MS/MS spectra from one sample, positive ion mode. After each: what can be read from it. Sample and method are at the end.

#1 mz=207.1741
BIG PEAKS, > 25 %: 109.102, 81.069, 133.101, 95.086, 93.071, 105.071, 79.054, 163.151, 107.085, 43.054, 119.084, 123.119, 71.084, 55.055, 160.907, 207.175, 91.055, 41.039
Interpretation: The ion is C14H23O+.

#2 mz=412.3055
BIG PEAKS, > 25 %: 341.246 [C23H33O2+ loss of H9NO3] | MID-SIZE PEAKS, 5–25 %: 359.257 [C23H35O3+ loss of 2 H2O + NH3], 342.249, 412.307 [precursor], 323.238, 233.152, 85.028 [C4H5O2+] | SMALL PEAKS, ≤ 5 %: 366.298 [C22H40NO3+ loss of CH2O2], 360.260, 193.119, 394.295, 279.205, 227.177, 133.101, 95.086, 100.111, 241.195, 285.186
Interpretation: [M+NH4]+ of C23H38O5; best candidate, uncertain: Norcholic acid, CC(CC(=O)O)C1CCC2C3C(O)CC4CC(O)CCC4(C)C3CC(O)C12C. Confidence 0.59.
Candidates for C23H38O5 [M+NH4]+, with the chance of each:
- Norcholic acid, CC(CC(=O)O)C1CCC2C3C(O)CC4CC(O)CCC4(C)C3CC(O)C12C: 59%
- Noravicholic acid, CC(CC(=O)O)C1C(O)CC2C3C(O)CC4CC(O)CCC4(C)C3CCC21C: 8%
- CC(CCC(=O)O)C1CCC2C1C(O)CC1C2C(O)CC2CC(O)CCC21C: 5%
- CC12CCC(O)CC1CC(O)C1C2CC(O)C2(C)C(CCCC(=O)O)CCC12: 3%
- CC(CCC(=O)O)C1CCC2C3C(O)CC4CC(O)CCC4C3CC(O)C12C: 3%
- other: 22%

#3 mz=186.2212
BIG PEAKS, > 25 %: 186.221 [precursor], 130.159 [C8H20N+ loss of C4H8], 57.070 [C4H9+] | MID-SIZE PEAKS, 5–25 %: 74.097 [C4H12N+], 41.039 [C3H5+] | SMALL PEAKS, ≤ 5 %: 108.969, 131.087, 86.098, 158.186, 58.960, 114.980, 84.956, 55.056, 168.135, 100.955, 69.069, 143.081, 79.955
Interpretation: Tentative composition C12H28N+. The call may need more than this one scan. Confidence 0.81.

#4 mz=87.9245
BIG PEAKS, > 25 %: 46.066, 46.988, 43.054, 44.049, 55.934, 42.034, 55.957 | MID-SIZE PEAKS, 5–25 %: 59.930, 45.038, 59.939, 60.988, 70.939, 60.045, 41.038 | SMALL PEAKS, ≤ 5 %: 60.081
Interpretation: Precursor loses CO to 59.930.

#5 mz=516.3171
BIG PEAKS, > 25 %: 269.224, 147.117 [C11H15+], 95.085 [C7H11+], 149.132 [C11H17+], 123.117 [C9H15+], 161.132 [C12H17+], 135.116 [C10H15+], 81.070 [C6H9+], 213.162, 287.236 [C20H31O+], 199.146, 93.070 [C7H9+], 119.085 [C9H11+], 109.101 [C8H13+], 177.162 [C13H21+], 121.101 [C9H13+], 133.101 [C10H13+], 107.085 [C8H11+]
Interpretation: C26H46NO9+; most likely C26H42O9 as [M+NH4]+. No structure assigned. Confidence 0.96.

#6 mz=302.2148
BIG PEAKS, > 25 %: 95.085 [C7H11+], 165.164 [C12H21+], 69.070 [C5H9+], 109.100 [C8H13+], 119.086 [C9H11+], 189.161, 83.085 [C6H11+], 123.119, 147.116 [C11H15+], 81.071, 107.084 [C8H11+], 67.054 [C5H7+] | MID-SIZE PEAKS, 5–25 %: 133.100 [C10H13+], 43.054 [C3H7+], 55.054 [C4H7+], 167.893, 191.986, 165.869
Interpretation: Tentative composition C16H32NO2S+. Confidence 0.81.

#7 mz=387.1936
BIG PEAKS, > 25 %: 331.129 [C17H19N2O5+ loss of C4H8], 175.014 | MID-SIZE PEAKS, 5–25 %: 83.049 [C5H7O+], 101.060 [C5H9O2+], 231.076 [C12H11N2O3+], 275.068, 387.197, 57.070 [C4H9+] | SMALL PEAKS, ≤ 5 %: 332.133, 71.049, 43.055, 181.025, 227.046, 113.059, 147.119, 350.231, 58.072, 188.905
Interpretation: Tentative composition C21H27N2O5+. Confidence 0.75.

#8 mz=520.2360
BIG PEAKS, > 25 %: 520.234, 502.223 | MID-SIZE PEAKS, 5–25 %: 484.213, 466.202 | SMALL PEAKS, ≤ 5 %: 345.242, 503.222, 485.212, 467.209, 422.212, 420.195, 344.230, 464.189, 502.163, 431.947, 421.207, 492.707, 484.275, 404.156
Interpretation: Precursor loses H2O to 502.223, 2 H2O to 484.213, 3 H2O to 466.202.

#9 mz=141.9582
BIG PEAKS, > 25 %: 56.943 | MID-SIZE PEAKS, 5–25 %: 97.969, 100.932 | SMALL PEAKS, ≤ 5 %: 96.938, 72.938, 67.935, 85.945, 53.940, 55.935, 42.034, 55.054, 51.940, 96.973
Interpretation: Likely inorganic or metal-containing ion. Confidence 0.80.

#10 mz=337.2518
BIG PEAKS, > 25 %: 209.132 [C16H17+], 337.251 [precursor], 227.142 [C16H19O+], 319.242 [C24H31+ loss of H2O] | MID-SIZE PEAKS, 5–25 %: 145.100, 237.161, 249.163 [C19H21+ loss of C5H12O], 149.131, 255.172, 183.114, 225.162, 169.100 [C13H13+], 211.145, 213.162, 233.963, 223.149, 135.117 [C10H15+], 125.096 [C8H13O+]
Interpretation: Tentative composition C24H33O+. Confidence 0.84.

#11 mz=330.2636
BIG PEAKS, > 25 %: 125.096 [C8H13O+], 171.101 [C9H15O3+], 97.101 [C7H13+], 277.214 [C18H29O2+ loss of 2 H2O + NH3] | MID-SIZE PEAKS, 5–25 %: 107.085 [C8H11+], 55.054 [C4H7+], 83.085 [C6H11+], 43.018 [C2H3O+], 135.116 [C10H15+], 135.081 [C9H11O+], 151.110, 143.106 [C8H15O2+], 99.079, 153.089 | SMALL PEAKS, ≤ 5 %: 81.069 [C6H9+], 126.125, 69.034 [C4H5O+], 121.099
Interpretation: C18H36NO4+; most likely C18H32O4 as [M+NH4]+. No structure assigned. Confidence 0.83.
Candidates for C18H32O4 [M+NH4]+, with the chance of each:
- 9-[(Z)-non-2-enoxy]-9-oxononanoic acid, CCCCCCC=CCOC(=O)CCCCCCCC(=O)O: 39%
- other: 61%

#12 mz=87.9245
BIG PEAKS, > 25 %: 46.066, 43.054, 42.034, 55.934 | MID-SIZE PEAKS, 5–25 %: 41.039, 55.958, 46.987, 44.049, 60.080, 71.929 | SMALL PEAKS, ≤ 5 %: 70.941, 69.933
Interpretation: Not annotated.

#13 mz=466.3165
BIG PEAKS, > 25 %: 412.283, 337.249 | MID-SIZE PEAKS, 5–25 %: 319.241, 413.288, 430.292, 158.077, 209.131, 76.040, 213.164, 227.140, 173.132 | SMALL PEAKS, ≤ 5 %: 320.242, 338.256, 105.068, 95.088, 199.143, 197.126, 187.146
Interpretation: Precursor loses 3 H2O to 412.283. Fragments with one fitting formula: 173.132 C13H17+.

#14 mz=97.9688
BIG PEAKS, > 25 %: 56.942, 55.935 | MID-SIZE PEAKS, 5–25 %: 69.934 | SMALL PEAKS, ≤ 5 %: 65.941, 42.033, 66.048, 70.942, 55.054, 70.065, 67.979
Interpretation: Likely inorganic or metal-containing ion. Confidence 0.80.

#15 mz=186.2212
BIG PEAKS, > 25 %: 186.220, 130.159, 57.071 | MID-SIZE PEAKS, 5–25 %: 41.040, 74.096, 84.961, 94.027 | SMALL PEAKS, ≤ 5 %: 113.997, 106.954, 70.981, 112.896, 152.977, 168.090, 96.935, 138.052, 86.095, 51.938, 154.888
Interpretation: Tentative composition C12H28N+. The call may need more than this one scan.

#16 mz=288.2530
BIG PEAKS, > 25 %: 135.117 [C10H15+], 109.101 [C8H13+], 95.086 [C7H11+], 153.127 [C10H17O+], 107.085 [C8H11+], 97.064 [C6H9O+], 43.019 [C2H3O+], 59.049 [C3H7O+], 57.070 [C4H9+], 121.102 [C9H13+] | MID-SIZE PEAKS, 5–25 %: 83.086 [C6H11+], 93.069 [C7H9+], 43.054 [C3H7+], 125.095 [C8H13O+], 55.054 [C4H7+], 69.070 [C5H9+], 191.178 [C14H23+ loss of C2H11NO3], 149.133 [C11H17+]
Interpretation: C16H34NO3+; most likely C16H30O3 as [M+NH4]+. No structure assigned. Confidence 0.89.
Candidates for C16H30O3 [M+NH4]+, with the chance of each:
- 7-(2-hydroxyethoxy)-2,4,7,9-tetramethyldec-5-yn-4-ol, CC(C)CC(C)(O)C#CC(C)(CC(C)C)OCCO: 18%
- other: 82%

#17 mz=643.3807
BIG PEAKS, > 25 %: 432.310 [C26H42NO4+], 450.320 [C26H44NO5+] | MID-SIZE PEAKS, 5–25 %: 433.311, 414.298 [C26H40NO3+] | SMALL PEAKS, ≤ 5 %: 451.322, 626.356, 76.039, 149.133, 608.342, 175.146, 173.131, 278.172, 93.071, 339.267, 165.043
Interpretation: C32H55N2O11+; most likely C32H51NO11 as [M+NH4]+. No structure assigned. Confidence 0.87.
Candidates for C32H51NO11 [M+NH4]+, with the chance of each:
- Glycochenodeoxycholic acid 3-glucuronide, CC(CCC(=O)NCC(=O)O)C1CCC2C3C(O)CC4CC(OC5OC(C(=O)O)C(O)C(O)C5O)CCC4(C)C3CCC12C: 18%
- CC(CCC(=O)NCC(=O)O)C1CCC2C3CCC4CC(OC5OC(C(=O)O)C(O)C(O)C5O)CCC4(C)C3CC(O)C12C (in silico): 7%
- other: 75%

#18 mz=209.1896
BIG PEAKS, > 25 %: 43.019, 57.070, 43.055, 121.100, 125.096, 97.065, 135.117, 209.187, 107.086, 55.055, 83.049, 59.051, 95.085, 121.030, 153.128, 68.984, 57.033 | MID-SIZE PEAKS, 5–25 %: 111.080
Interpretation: Precursor loses C4H8 to 153.128. Fragments with one fitting formula: 153.128 C10H17O+, 125.096 C8H13O+, 121.100 C9H13+, 107.086 C8H11+, 97.065 C6H9O+, 57.070 C4H9+, 57.033 C3H5O+.

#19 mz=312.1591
BIG PEAKS, > 25 %: 227.070 [C14H11O3+ (*C(=O)C=CC=CC=Cc1ccc2c(c1)OCO2)], 112.075 [C6H10NO+ (*C(=O)N1CCCCC1)], 169.064 [C12H9O+], 197.058, 199.075 [C13H11O2+ (*C=CC=CC=Cc1ccc2c(c1)OCO2)] | MID-SIZE PEAKS, 5–25 %: 69.070 [C5H9+], 194.152, 141.070 [C11H9+], 86.097 [C5H12N+ (*N1CCCCC1)], 312.161 [precursor], 131.048, 84.081 [C5H10N+ tetrahydropyridinium (piperidine type)] | SMALL PEAKS, ≤ 5 %: 100.111, 164.106 [C10H14NO+ (*C=CC=CC(=O)N1CCCCC1)], 83.086, 161.058, 166.159, 294.239
Interpretation: Likely Piperettine, O=C(C=CC=CC=Cc1ccc2c(c1)OCO2)N1CCCCC1 (C19H21NO3, [M+H]+). Confidence 0.71.
Candidates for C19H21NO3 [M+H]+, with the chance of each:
- Piperettine, O=C(C=CC=CC=Cc1ccc2c(c1)OCO2)N1CCCCC1: 71%
- other: 29%

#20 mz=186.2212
BIG PEAKS, > 25 %: 186.221 [precursor], 57.070 [C4H9+], 130.157, 41.039 [C3H5+], 74.097 [C4H12N+] | MID-SIZE PEAKS, 5–25 %: 138.979, 72.080 [C4H10N+], 154.870, 112.989 | SMALL PEAKS, ≤ 5 %: 84.959, 98.068, 99.968, 142.070, 128.146, 117.068, 131.085, 109.959, 100.954
Interpretation: Tentative composition C12H28N+. The call may need more than this one scan. Confidence 0.84.

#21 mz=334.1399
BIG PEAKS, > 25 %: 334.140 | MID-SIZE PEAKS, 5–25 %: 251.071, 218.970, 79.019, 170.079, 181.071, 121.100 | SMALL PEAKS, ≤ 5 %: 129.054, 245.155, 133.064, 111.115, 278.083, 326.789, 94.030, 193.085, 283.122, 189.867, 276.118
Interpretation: No confident match or formula.

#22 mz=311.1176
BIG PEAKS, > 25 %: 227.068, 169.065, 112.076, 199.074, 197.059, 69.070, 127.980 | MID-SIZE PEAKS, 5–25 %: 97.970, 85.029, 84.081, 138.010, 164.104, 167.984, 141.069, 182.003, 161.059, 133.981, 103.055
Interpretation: Fragments with one fitting formula: 141.069 C11H9+, 112.076 C6H10NO+, 84.081 C5H10N+, 69.070 C5H9+. Possible markers: 84.081 (lysine or pipecolate immonium).

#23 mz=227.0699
BIG PEAKS, > 25 %: 141.070 [C11H9+ loss of C3H2O3], 169.065 [C12H9O+ loss of C2H2O2] | MID-SIZE PEAKS, 5–25 %: 197.058 [C13H9O2+ loss of CH2O], 110.989, 199.073, 115.053, 66.047, 73.041, 227.072 [precursor], 185.057, 122.978, 113.007, 126.983, 67.054, 122.987, 159.066, 71.051 | SMALL PEAKS, ≤ 5 %: 143.085 [C11H11+ loss of C3O3]
Interpretation: Tentative composition C14H11O3+. The call may need more than this one scan. Confidence 0.84.
Candidates, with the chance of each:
- O=C1C=CCC(C=Cc2ccc3c(c2)OCO3)O1 as [M+H-H2O]+: 7%
- 3-(1,3-benzodioxol-5-yl)benzaldehyde, O=Cc1cccc(-c2ccc3c(c2)OCO3)c1 as [M+H]+: 4%
- 6-phenyl-1,3-benzodioxole-5-carbaldehyde, O=Cc1cc2c(cc1-c1ccccc1)OCO2 as [M+H]+: 3%
- 4-(1,3-benzodioxol-5-yl)benzaldehyde, O=Cc1ccc(-c2ccc3c(c2)OCO3)cc1 as [M+H]+: 3%
- 7-(1,3-benzodioxol-5-yl)hepta-2,4,6-trienoic acid, O=C(O)C=CC=CC=Cc1ccc2c(c1)OCO2 as [M+H-H2O]+: 3%
- other: 80%

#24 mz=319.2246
BIG PEAKS, > 25 %: 69.070 [C5H9+], 319.225 [precursor], 135.117 [C10H15+], 191.179 [C14H23+], 95.085 [C7H11+], 301.210, 133.100, 111.079 [C5H12NaO+], 55.055 [C4H7+], 107.086 [C8H11+], 283.204, 147.116 [C11H15+], 273.219, 149.131 [C11H17+] | MID-SIZE PEAKS, 5–25 %: 255.210, 125.096 [C8H13O+], 145.102 [C11H13+], 81.069 [C6H9+]
Interpretation: Tentative composition C18H32NaO3+. Confidence 0.66.

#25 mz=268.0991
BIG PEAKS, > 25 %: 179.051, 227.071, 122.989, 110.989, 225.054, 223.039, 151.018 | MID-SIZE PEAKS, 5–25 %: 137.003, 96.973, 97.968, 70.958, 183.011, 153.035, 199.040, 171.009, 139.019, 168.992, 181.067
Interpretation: Likely iron adduct ion: FeC12H22NO2+. Confidence 0.95.

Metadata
Organism or sample type: Homo sapiens
Instrument: 6545 Q-TOF LC/MS
Data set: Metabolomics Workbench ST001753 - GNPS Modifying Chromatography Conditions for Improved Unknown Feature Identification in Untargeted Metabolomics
Keywords: GNPS
MassIVE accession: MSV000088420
